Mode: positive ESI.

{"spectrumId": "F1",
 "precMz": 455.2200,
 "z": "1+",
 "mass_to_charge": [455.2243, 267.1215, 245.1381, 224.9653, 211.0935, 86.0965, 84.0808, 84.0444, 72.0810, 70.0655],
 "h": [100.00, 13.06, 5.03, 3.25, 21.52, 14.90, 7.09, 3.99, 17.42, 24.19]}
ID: By mass alone: 86.0965 C5H12N+, 84.0808 C5H10N+, 84.0444 C4H6NO+, 72.0810 C4H10N+, 70.0655 C4H8N+. Often a marker: 86.0965 (leucine or isoleucine immonium), 84.0808 (lysine or pipecolate immonium), 84.0444 (glutamate or glutamine fragment); isomers are possible. No formula scored well. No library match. Retention time: 340 s.

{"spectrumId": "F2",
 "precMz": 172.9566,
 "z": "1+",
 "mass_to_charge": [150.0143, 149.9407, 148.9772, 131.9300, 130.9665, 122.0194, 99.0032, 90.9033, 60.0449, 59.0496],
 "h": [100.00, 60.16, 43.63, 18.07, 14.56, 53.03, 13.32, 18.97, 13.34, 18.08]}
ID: No formula scored well. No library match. Retention time: 351 s.

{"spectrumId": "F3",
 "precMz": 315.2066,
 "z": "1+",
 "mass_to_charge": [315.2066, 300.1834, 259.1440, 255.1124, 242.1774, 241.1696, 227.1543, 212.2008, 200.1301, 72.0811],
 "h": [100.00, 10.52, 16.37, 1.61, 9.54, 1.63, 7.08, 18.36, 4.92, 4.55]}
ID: Ion formula C19H27N2O2+; adduct and structure open. This scan alone may not settle the call. Confidence 0.95. Retention time: 314 s.
Fragment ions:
- m/z 72.0811 C4H10N+
- m/z 200.1301 C13H16N2+•
- m/z 227.1543 C15H19N2+ (C4H8O2 lost)
- m/z 241.1696 C16H21N2+ (C3H6O2 lost)
- m/z 242.1774 C16H22N2+•
- m/z 259.1440 C15H19N2O2+ (C4H8 lost)
- m/z 300.1834 C18H24N2O2+•
- m/z 315.2066 C19H27N2O2+ precursor

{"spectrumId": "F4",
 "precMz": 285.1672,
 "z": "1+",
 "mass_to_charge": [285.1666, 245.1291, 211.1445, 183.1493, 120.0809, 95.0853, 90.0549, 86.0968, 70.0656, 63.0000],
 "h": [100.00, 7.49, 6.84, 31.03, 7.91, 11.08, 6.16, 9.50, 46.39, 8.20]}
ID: By mass alone: 120.0809 C8H10N+, 95.0853 C7H11+, 90.0549 C3H8NO2+, 86.0968 C5H12N+, 70.0656 C4H8N+. Often a marker: 120.0809 (phenylalanine immonium), 86.0968 (leucine or isoleucine immonium), 70.0656 (proline immonium); isomers are possible. No formula scored well. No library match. Retention time: 326 s.

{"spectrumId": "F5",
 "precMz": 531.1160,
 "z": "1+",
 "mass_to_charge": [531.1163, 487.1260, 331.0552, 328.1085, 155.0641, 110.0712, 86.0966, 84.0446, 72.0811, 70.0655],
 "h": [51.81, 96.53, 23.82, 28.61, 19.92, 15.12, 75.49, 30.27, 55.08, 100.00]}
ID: Likely formula C22H28N4O4S3 ([M+Na]+, ion C22H28N4NaO4S3+). Another ion of the same compound would help confirm this. Confidence 0.72. Retention time: 317 s.
Fragment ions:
- m/z 70.0655 C4H8N+
- m/z 72.0811 C4H10N+
- m/z 84.0446 C4H6NO+
- m/z 86.0966 C5H12N+
- m/z 110.0712 C5H8N3+
- m/z 155.0641 C7H11N2S+
- m/z 487.1260 C21H28N4NaO2S3+ (CO2 lost)
- m/z 531.1163 C22H28N4NaO4S3+ precursor

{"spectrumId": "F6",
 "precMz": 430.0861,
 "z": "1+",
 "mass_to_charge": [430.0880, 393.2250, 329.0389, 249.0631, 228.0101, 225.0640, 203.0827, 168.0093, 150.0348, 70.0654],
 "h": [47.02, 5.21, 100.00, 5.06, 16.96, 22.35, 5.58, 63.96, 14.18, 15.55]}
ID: Best ion formula, uncertain: C18H21N3NaO4S2+. Another ion of the same compound would help confirm this. Confidence 0.73. Retention time: 338 s.
Fragment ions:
- m/z 70.0654 C4H8N+
- m/z 168.0093 C5H7NNaO2S+
- m/z 225.0640 C11H10N2NaO2+
- m/z 249.0631 C13H10N2NaO2+ (C5H11NO2S2 lost)
- m/z 329.0389 C14H14N2NaO2S2+ (C4H7NO2 lost)
- m/z 430.0880 C18H21N3NaO4S2+ precursor

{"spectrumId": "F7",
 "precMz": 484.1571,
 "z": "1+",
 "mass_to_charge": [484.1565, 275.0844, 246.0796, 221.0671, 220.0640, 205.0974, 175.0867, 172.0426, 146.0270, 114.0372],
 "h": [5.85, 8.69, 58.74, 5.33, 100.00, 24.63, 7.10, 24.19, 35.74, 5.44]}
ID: Ranked ion formulas (unconfirmed): C21H30N3O6S2+ (100% of fragment height). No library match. Retention time: 335 s.

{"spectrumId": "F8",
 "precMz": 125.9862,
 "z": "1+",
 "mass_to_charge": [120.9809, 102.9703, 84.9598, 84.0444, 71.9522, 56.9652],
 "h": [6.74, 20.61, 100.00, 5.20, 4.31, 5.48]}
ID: Probably not a sample metabolite as such: calcium adduct ion, CaC3H4NO2+. Confidence 0.65. Retention time: 309 s.

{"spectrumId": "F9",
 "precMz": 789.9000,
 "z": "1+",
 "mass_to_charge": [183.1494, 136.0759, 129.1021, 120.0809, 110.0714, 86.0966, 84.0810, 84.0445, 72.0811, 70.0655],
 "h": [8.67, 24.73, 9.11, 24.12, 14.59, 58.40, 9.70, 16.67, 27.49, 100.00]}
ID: By mass alone: 136.0759 C8H10NO+, 120.0809 C8H10N+, 110.0714 C5H8N3+, 86.0966 C5H12N+, 84.0810 C5H10N+, 84.0445 C4H6NO+, 72.0811 C4H10N+, 70.0655 C4H8N+. Often a marker: 136.0759 (tyrosine immonium), 120.0809 (phenylalanine immonium), 86.0966 (leucine or isoleucine immonium); isomers are possible. No formula scored well. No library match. Retention time: 342 s.

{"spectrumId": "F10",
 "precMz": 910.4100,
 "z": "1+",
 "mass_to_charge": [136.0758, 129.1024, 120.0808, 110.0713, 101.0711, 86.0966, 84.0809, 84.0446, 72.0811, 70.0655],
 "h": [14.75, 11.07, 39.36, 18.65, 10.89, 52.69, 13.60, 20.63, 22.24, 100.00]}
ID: By mass alone: 136.0758 C8H10NO+, 129.1024 C6H13N2O+, 120.0808 C8H10N+, 110.0713 C5H8N3+, 101.0711 C4H9N2O+, 86.0966 C5H12N+, 84.0809 C5H10N+, 84.0446 C4H6NO+, 72.0811 C4H10N+, 70.0655 C4H8N+. Often a marker: 120.0808 (phenylalanine immonium), 110.0713 (histidine immonium), 86.0966 (leucine or isoleucine immonium); isomers are possible. No formula scored well. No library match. Retention time: 344 s.

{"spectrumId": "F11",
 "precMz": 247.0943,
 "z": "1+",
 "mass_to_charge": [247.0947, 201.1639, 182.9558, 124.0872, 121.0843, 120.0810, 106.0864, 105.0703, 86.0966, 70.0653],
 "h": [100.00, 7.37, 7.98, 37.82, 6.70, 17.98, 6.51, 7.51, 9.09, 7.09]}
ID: By mass alone: 106.0864 C4H12NO2+, 105.0703 C8H9+, 86.0966 C5H12N+, 70.0653 C4H8N+. Often a marker: 86.0966 (leucine or isoleucine immonium), 70.0653 (proline immonium); isomers are possible. No formula scored well. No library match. Retention time: 338 s.

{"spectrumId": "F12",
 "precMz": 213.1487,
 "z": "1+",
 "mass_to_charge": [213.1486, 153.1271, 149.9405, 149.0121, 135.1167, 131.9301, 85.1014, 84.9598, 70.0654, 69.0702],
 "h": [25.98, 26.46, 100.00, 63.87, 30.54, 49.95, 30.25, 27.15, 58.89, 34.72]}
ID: Neutral losses: C2H4O2 to 153.1271. By mass alone: 135.1167 C10H15+, 85.1014 C6H13+, 69.0702 C5H9+. No formula scored well. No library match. Retention time: 330 s.

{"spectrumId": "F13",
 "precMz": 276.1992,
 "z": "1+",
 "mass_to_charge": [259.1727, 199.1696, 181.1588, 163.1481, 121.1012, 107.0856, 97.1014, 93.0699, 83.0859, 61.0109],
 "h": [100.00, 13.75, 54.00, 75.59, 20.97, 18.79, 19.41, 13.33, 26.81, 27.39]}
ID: Neutral losses: NH3 to 259.1727. Ranked ion formulas (unconfirmed): C14H30NO2S+ (94% of fragment height). The first would be C14H29NO2S as [M+H]+. Assuming C14H30NO2S+: fragment formulas: 259.1727 C14H27O2S+, 199.1696 C12H23O2+, 181.1588 C12H21O+, 163.1481 C12H19+, 121.1012 C9H13+, 107.0856 C8H11+, 97.1014 C7H13+, 93.0699 C7H9+, 83.0859 C6H11+, 61.0109 C2H5S+. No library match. Retention time: 336 s.

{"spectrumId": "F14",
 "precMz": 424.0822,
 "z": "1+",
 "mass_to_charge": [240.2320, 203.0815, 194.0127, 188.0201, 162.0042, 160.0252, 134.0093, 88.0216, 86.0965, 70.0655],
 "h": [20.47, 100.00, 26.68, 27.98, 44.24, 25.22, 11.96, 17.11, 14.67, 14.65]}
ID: By mass alone: 86.0965 C5H12N+, 70.0655 C4H8N+. No formula scored well. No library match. Retention time: 348 s.

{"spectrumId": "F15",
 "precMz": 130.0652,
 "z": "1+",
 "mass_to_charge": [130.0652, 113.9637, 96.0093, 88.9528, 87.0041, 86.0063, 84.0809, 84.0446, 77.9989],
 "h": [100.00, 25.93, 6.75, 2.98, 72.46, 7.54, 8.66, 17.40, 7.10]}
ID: Best ion formula, uncertain: C9H8N+. This spectrum alone may not be enough to confirm it. Much of the strong signal is not assigned to this ion. Retention time: 328 s.

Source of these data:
Source given for the study: food fermentation metagenome
Mass spectrometer: Q Exactive
Study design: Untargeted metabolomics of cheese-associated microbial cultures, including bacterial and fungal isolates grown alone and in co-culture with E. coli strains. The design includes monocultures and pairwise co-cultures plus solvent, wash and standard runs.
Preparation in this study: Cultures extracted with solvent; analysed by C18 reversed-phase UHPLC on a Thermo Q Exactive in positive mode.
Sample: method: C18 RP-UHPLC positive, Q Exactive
Title: cheese cultures - Jan 2018
